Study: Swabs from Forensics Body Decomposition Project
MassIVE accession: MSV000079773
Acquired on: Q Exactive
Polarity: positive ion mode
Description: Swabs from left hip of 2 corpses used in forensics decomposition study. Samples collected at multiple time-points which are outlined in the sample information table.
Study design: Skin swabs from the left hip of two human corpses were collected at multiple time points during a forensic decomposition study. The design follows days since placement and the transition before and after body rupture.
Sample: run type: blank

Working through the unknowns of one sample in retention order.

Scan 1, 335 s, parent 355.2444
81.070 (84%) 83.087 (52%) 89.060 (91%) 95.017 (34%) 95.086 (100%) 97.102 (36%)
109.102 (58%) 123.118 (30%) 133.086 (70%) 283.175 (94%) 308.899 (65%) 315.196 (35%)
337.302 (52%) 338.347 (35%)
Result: Fragments with one fitting formula: 109.102 C8H13+, 97.102 C7H13+, 95.086 C7H11+, 89.060 C4H9O2+, 81.070 C6H9+.

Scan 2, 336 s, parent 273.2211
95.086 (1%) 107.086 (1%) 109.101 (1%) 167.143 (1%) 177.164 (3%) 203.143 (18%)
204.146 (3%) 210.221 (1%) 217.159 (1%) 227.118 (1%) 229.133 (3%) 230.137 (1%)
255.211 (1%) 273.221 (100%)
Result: C19H29O+; most likely C19H28O as [M+H]+. No structure assigned. Confidence 0.89.
Annotated peaks: 273.221 = C19H29O+ precursor | 255.211 = C19H27+ | 217.159 = C15H21O+ | 203.143 = C14H19O+ | 177.164 = C13H21+ | 167.143 = C11H19O+ | 109.101 = C8H13+ | 107.086 = C8H11+ | 95.086 = C7H11+

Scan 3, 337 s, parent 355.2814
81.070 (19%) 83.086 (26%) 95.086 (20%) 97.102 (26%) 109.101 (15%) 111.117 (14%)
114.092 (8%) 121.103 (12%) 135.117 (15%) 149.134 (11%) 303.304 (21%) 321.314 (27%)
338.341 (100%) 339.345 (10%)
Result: Fragments with one fitting formula: 135.117 C10H15+, 111.117 C8H15+, 109.101 C8H13+, 97.102 C7H13+, 95.086 C7H11+, 83.086 C6H11+, 81.070 C6H9+.

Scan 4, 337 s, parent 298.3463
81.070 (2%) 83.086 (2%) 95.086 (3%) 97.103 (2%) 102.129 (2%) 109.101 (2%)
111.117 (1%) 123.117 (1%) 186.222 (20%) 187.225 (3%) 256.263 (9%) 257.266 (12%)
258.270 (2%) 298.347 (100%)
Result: Ion formula probably C20H44N+.

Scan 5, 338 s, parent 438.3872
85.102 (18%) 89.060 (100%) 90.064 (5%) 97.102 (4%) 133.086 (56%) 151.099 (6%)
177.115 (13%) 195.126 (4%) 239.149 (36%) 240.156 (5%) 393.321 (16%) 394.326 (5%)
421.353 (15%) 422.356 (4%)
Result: Fragments with one fitting formula: 89.060 C4H9O2+, 85.102 C6H13+.

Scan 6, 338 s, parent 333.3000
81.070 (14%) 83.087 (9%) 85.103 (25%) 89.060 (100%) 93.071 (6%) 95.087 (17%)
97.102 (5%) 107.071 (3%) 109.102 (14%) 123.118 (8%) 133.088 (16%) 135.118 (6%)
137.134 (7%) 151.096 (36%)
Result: [M+H]+ of C19H40O4; a weak lead is 2-[2-(2-tridecoxyethoxy)ethoxy]ethanol, CCCCCCCCCCCCCOCCOCCOCCO or something close to it. Confidence 0.59.
Annotated peaks: 151.096 = C6H15O4+ | 135.118 = C10H15+ | 109.102 = C8H13+ | 97.102 = C7H13+ | 93.071 = C7H9+ | 81.070 = C6H9+
Ranked candidates for C19H40O4 [M+H]+: 2-[2-(2-tridecoxyethoxy)ethoxy]ethanol, CCCCCCCCCCCCCOCCOCCOCCO, p=0.59 | 2-[2-[2-(11-methyldodecoxy)ethoxy]ethoxy]ethanol, CC(C)CCCCCCCCCCOCCOCCOCCO, p=0.04 | none of these, p=0.37

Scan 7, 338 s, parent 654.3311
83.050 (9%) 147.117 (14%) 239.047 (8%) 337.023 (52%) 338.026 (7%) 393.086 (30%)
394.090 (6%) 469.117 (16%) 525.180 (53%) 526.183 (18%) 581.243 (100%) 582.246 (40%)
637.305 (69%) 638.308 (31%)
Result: [M+NH4]+ of C33H50O8P2; best candidate, uncertain: CC(C)(C)c1ccc(OP2(=O)OCC3(CO2)COP(=O)(Oc2ccc(C(C)(C)C)cc2C(C)(C)C)OC3)c(C(C)(C)C)c1. A better scan would help confirm this. Confidence 0.58.
Annotated peaks: 637.305 = C33H51O8P2+ | 581.243 = C29H43O8P2+ | 525.180 = C25H35O8P2+ | 469.117 = C21H27O8P2+ | 393.086 = C15H23O8P2+ | 337.023 = C11H15O8P2+ | 147.117 = C11H15+ | 83.050 = C5H7O+
Ranked candidates for C33H50O8P2 [M+NH4]+: CC(C)(C)c1ccc(OP2(=O)OCC3(CO2)COP(=O)(Oc2ccc(C(C)(C)C)cc2C(C)(C)C)OC3)c(C(C)(C)C)c1, p=0.58 | none of these, p=0.42

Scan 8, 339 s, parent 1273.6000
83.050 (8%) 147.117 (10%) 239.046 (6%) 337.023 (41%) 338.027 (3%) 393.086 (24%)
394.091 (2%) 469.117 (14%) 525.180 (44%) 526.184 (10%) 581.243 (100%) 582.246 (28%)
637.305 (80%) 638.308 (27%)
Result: Possibly a dimer of the ion at 637.305. Fragments with one fitting formula: 147.117 C11H15+, 83.050 C5H7O+.

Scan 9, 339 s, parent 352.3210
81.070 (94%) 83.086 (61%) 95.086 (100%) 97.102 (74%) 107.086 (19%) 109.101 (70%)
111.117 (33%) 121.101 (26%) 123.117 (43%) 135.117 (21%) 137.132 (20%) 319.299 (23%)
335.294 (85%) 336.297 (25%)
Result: Tentatively the lipid FA 22:3 (C22H38O2, [M+NH4]+). Confidence 0.63.
Annotated peaks: 335.294 = C22H39O2+ | 137.132 = C10H17+ | 135.117 = C10H15+ | 123.117 = C9H15+ | 121.101 = C9H13+ | 111.117 = C8H15+ | 109.101 = C8H13+ | 107.086 = C8H11+ | 97.102 = C7H13+ | 95.086 = C7H11+ | 83.086 = C6H11+ | 81.070 = C6H9+

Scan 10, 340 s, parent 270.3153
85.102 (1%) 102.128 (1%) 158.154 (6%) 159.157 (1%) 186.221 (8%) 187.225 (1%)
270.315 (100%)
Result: Composition C18H40N+; not identified further. Class: Organonitrogen compounds. A better scan would help confirm this. Confidence 0.98.
Annotated peaks: 270.315 = C18H40N+ precursor | 186.221 = C12H28N+ | 102.128 = C6H16N+ | 85.102 = C6H13+

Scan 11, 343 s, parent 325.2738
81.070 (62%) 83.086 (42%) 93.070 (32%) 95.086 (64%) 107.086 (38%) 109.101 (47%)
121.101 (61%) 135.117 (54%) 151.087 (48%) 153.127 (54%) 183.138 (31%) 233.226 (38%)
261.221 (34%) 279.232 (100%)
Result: C20H37O3+; most likely C20H36O3 as [M+H]+. No structure assigned. Class: Fatty Acyls. Confidence 0.83.
Annotated peaks: 279.232 = C18H31O2+ | 261.221 = C18H29O+ | 233.226 = C17H29+ | 183.138 = C11H19O2+ | 153.127 = C10H17O+ | 135.117 = C10H15+ | 121.101 = C9H13+ | 109.101 = C8H13+ | 107.086 = C8H11+ | 95.086 = C7H11+ | 93.070 = C7H9+ | 83.086 = C6H11+ | 81.070 = C6H9+

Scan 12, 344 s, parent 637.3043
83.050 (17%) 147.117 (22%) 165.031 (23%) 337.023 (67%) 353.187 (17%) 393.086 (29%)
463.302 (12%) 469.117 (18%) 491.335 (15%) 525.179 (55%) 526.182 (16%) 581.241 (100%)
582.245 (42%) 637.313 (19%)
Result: Ion formula probably C33H51O8P2+. Confidence 0.58.
Annotated peaks: 637.313 = C33H51O8P2+ precursor | 581.241 = C29H43O8P2+ | 525.179 = C25H35O8P2+ | 469.117 = C21H27O8P2+ | 393.086 = C15H23O8P2+ | 353.187 = C19H30O4P+ | 165.031 = C5H10O4P+ | 147.117 = C11H15+ | 83.050 = C5H7O+

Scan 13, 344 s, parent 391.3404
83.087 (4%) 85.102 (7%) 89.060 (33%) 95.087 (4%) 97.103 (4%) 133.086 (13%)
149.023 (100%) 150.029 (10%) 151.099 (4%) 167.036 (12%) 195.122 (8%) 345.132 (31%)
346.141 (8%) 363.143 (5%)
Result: Ion formula probably C22H47O5+. A better scan would help confirm this.

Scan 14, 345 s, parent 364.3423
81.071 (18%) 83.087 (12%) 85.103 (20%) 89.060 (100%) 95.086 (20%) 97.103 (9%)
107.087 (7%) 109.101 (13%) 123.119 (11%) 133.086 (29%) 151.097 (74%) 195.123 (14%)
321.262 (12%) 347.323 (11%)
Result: Ion formula probably C20H46NO4+. This spectrum alone may not be enough to confirm it. Confidence 0.63.
Annotated peaks: 151.097 = C6H15O4+ | 109.101 = C8H13+ | 95.086 = C7H11+
Ranked candidates for C20H42O4 [M+NH4]+: 2-[2-(2-tetradecoxyethoxy)ethoxy]ethanol, CCCCCCCCCCCCCCOCCOCCOCCO, p=0.24 | none of these, p=0.76

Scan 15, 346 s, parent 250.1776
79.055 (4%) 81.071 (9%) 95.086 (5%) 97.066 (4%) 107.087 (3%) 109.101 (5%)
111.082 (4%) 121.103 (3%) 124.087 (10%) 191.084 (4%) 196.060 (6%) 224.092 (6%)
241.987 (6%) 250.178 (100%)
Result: Fragments with one fitting formula: 109.101 C8H13+, 95.086 C7H11+, 81.071 C6H9+.

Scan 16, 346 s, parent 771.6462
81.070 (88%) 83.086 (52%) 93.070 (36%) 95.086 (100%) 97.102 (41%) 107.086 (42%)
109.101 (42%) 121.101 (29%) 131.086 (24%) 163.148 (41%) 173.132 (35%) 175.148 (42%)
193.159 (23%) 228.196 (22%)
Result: Fragments with one fitting formula: 173.132 C13H17+, 163.148 C12H19+, 131.086 C10H11+, 121.101 C9H13+, 109.101 C8H13+, 107.086 C8H11+, 97.102 C7H13+, 95.086 C7H11+, 93.070 C7H9+, 83.086 C6H11+, 81.070 C6H9+.

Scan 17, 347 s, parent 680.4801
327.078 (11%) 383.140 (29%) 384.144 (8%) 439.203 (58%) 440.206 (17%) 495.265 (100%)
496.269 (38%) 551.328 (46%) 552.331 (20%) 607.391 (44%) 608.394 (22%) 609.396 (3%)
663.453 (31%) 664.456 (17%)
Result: [M+NH4]+ of C42H63O4P, probably Tris(2,4-di-tert-butylphenyl)phosphate, CC(C)(C)c1ccc(OP(=O)(Oc2ccc(C(C)(C)C)cc2C(C)(C)C)Oc2ccc(C(C)(C)C)cc2C(C)(C)C)c(C(C)(C)C)c1. Class: Organic phosphoric acids and derivatives. Confidence 0.86.
Annotated peaks: 663.453 = C42H64O4P+ | 607.391 = C38H56O4P+ | 551.328 = C34H48O4P+ | 495.265 = C30H40O4P+ | 439.203 = C26H32O4P+ | 383.140 = C22H24O4P+ | 327.078 = C18H16O4P+
Ranked candidates for C42H63O4P [M+NH4]+: Tris(2,4-di-tert-butylphenyl)phosphate, CC(C)(C)c1ccc(OP(=O)(Oc2ccc(C(C)(C)C)cc2C(C)(C)C)Oc2ccc(C(C)(C)C)cc2C(C)(C)C)c(C(C)(C)C)c1, p=0.86 | none of these, p=0.14

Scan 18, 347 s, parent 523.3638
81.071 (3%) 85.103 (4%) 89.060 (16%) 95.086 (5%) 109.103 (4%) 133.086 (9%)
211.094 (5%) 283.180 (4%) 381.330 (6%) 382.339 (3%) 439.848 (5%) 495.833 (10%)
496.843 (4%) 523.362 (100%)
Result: Fragments with one fitting formula: 95.086 C7H11+, 89.060 C4H9O2+.

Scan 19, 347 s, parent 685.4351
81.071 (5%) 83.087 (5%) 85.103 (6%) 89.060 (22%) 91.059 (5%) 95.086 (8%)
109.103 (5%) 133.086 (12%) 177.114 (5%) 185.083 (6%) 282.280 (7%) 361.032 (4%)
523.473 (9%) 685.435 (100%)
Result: Composition C42H63NaO4P+; not identified further. Another ion of the same compound would help confirm this.

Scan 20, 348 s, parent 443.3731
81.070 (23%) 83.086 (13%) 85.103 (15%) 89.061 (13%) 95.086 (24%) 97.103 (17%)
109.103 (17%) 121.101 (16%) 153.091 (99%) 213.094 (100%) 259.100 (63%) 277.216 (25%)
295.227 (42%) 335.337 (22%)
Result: Fragments with one fitting formula: 121.101 C9H13+, 95.086 C7H11+, 83.086 C6H11+, 81.070 C6H9+.

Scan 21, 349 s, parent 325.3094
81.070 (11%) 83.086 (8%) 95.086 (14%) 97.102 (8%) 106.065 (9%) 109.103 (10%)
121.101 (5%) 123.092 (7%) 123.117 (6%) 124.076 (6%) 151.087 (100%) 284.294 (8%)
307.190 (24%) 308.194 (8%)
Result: Fragments with one fitting formula: 123.117 C9H15+, 123.092 C7H11N2+, 121.101 C9H13+, 106.065 C7H8N+, 97.102 C7H13+, 95.086 C7H11+, 83.086 C6H11+, 81.070 C6H9+.

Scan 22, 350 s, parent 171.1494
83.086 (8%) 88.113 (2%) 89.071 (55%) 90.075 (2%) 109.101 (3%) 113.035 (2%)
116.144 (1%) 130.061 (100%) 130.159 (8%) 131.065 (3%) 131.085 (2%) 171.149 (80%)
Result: C9H19N2O+; most likely C9H18N2O as [M+H]+. No structure assigned.

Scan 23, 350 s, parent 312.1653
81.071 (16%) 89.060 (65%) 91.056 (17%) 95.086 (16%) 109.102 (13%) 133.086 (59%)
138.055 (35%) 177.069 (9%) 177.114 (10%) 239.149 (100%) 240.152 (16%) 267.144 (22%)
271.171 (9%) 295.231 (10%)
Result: Ion formula probably C12H26NO8+. This spectrum alone may not be enough to confirm it. Confidence 0.72.
Annotated peaks: 267.144 = C11H23O7+ | 239.149 = C10H23O6+ | 177.114 = C11H15NO+• | 133.086 = C6H13O3+ | 109.102 = C8H13+ | 95.086 = C7H11+ | 89.060 = C4H9O2+ | 81.071 = C6H9+

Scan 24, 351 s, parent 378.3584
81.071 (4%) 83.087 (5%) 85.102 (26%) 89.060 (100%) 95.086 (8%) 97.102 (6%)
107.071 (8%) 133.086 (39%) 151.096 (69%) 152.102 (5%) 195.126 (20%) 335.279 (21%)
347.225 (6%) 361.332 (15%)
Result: [M+NH4]+ of C21H44O4; a weak lead is 2-[2-(2-pentadecoxyethoxy)ethoxy]ethanol, CCCCCCCCCCCCCCCOCCOCCOCCO or something close to it. Class: Organooxygen compounds. Confidence 0.63.
Annotated peaks: 361.332 = C21H45O4+ | 151.096 = C6H15O4+ | 107.071 = C4H11O3+ | 97.102 = C7H13+ | 95.086 = C7H11+ | 85.102 = C6H13+
Ranked candidates for C21H44O4 [M+NH4]+: 2-[2-(2-pentadecoxyethoxy)ethoxy]ethanol, CCCCCCCCCCCCCCCOCCOCCOCCO, p=0.63 | none of these, p=0.37

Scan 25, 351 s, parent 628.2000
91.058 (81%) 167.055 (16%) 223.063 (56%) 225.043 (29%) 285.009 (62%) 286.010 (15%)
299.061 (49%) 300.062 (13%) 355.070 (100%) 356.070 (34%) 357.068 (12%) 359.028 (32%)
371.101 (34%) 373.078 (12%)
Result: Reads as siloxane background ion. Confidence 0.95.

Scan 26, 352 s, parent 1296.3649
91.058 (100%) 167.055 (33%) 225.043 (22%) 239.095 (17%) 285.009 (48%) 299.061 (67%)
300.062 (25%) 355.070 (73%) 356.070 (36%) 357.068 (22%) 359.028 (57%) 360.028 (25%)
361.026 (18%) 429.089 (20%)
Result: Reads as siloxane background ion. Confidence 0.95.

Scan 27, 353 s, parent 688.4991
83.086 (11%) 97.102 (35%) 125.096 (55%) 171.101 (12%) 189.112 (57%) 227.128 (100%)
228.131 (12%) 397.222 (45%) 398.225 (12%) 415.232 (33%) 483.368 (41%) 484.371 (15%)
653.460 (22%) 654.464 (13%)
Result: Ion formula probably C37H70NO10+.
Annotated peaks: 653.460 = C37H65O9+ | 483.368 = C28H51O6+ | 415.232 = C21H35O8+ | 227.128 = C12H19O4+ | 189.112 = C9H17O4+ | 171.101 = C9H15O3+ | 125.096 = C8H13O+ | 97.102 = C7H13+ | 83.086 = C6H11+

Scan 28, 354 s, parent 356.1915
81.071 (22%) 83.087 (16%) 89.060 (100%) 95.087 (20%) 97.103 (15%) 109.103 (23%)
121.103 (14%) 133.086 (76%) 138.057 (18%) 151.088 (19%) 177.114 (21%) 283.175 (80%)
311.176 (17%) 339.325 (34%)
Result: Ion formula probably C14H30NO9+. This spectrum alone may not be enough to confirm it. Confidence 0.69.
Annotated peaks: 283.175 = C12H27O7+ | 177.114 = C11H15NO+• | 133.086 = C6H13O3+ | 89.060 = C4H9O2+

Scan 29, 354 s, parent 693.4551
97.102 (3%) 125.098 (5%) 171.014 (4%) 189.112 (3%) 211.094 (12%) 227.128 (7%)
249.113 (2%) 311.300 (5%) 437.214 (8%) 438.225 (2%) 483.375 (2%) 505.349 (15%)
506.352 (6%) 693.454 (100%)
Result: Ion formula probably C37H66NaO10+.
Annotated peaks: 693.454 = C37H66NaO10+ precursor | 505.349 = C28H50NaO6+ | 438.225 = C21H35NaO8+• | 437.214 = C21H34NaO8+ | 249.113 = C14H17O4+ | 227.128 = C12H19O4+ | 211.094 = C9H16NaO4+ | 189.112 = C9H17O4+ | 171.014 = C3H7O8+ | 97.102 = C7H13+
